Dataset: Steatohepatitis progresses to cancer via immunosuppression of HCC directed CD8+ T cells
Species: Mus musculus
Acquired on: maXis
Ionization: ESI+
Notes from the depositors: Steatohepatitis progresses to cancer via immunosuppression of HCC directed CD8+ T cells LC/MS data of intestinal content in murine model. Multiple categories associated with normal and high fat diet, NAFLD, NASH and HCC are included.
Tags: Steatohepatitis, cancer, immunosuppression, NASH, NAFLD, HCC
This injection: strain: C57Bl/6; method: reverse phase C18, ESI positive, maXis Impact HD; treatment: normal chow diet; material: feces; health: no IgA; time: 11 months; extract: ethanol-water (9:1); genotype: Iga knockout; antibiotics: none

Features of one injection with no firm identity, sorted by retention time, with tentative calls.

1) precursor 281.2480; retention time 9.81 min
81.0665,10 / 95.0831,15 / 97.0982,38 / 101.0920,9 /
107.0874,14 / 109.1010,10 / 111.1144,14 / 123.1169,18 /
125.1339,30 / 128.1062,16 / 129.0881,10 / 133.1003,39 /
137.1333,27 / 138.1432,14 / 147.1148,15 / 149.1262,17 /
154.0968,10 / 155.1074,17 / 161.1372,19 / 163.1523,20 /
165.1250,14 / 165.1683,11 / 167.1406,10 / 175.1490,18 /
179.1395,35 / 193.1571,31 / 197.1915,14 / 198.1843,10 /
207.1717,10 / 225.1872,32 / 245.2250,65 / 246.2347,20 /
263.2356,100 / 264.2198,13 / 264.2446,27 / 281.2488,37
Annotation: Ion formula C18H33O2+; adduct and structure open.

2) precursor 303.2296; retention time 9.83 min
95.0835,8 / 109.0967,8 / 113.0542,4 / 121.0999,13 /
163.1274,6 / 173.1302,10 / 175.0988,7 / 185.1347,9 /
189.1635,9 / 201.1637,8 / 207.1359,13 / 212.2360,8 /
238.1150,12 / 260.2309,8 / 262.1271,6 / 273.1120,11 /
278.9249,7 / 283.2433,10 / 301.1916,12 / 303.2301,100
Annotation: Ion formula C18H32NaO2+; adduct and structure open. Another ion of the same compound would help confirm this.

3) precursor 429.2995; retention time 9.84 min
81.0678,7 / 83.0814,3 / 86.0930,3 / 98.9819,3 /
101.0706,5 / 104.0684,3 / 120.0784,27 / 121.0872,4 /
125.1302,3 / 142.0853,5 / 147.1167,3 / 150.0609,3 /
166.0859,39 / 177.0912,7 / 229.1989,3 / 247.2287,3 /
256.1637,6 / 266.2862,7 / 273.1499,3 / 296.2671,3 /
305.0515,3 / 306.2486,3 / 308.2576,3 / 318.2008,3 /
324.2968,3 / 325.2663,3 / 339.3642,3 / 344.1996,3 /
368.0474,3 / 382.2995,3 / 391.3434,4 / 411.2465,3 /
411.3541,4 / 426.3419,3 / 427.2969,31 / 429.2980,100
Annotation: Ion formula probably C25H42NaO4+. Another ion of the same compound would help confirm this.

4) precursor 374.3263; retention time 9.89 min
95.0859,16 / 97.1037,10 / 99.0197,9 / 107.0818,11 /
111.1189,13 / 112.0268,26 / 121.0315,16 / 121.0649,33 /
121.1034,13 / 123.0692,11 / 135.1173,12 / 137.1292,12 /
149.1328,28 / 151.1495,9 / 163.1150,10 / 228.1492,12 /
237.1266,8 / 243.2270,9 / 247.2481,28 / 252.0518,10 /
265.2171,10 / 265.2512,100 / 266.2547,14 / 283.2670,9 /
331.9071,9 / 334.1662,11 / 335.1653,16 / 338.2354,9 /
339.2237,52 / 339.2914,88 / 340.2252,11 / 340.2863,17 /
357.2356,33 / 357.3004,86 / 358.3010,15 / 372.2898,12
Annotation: Ion formula C21H44NO4+; adduct and structure open. A better scan would help confirm this.

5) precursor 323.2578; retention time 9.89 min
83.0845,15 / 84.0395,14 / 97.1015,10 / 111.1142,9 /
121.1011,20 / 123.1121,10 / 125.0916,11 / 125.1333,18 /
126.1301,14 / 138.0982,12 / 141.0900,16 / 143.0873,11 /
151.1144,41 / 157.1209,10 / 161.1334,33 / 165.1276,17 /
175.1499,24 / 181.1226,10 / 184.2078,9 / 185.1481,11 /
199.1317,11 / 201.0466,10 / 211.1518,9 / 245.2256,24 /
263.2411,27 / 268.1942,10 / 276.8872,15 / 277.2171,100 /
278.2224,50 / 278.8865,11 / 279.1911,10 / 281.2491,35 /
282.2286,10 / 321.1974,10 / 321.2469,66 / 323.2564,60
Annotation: Ion formula probably C20H35O3+.

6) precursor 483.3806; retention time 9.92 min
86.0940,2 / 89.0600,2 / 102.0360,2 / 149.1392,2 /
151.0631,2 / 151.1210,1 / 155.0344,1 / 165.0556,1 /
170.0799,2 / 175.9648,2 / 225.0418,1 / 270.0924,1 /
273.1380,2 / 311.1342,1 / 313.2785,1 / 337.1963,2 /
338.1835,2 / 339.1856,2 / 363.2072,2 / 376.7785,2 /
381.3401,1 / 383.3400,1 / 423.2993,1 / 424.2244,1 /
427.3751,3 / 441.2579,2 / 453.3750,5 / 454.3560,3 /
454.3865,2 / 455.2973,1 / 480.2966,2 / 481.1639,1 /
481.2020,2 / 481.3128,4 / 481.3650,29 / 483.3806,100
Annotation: Ion formula C30H52NaO3+; adduct and structure open. A better scan would help confirm this.

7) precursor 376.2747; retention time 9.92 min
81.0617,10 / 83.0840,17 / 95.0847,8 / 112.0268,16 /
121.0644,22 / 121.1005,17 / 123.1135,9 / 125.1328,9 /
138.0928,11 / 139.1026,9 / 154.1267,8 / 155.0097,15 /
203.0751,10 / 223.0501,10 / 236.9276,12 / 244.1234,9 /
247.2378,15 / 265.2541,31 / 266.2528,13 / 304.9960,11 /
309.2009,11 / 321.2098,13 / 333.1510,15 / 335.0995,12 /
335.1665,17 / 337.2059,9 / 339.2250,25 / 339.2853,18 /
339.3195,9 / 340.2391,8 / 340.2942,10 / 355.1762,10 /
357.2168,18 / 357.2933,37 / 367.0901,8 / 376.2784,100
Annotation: Low-mass fragments fit 125.1328 C9H17+, 121.1005 C9H13+, 95.0847 C7H11+. Formula: undetermined. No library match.

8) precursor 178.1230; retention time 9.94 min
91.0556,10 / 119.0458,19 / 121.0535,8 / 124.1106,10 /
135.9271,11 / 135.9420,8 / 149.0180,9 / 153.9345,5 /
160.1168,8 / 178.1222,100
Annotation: Ion formula C11H16NO+; adduct and structure open.
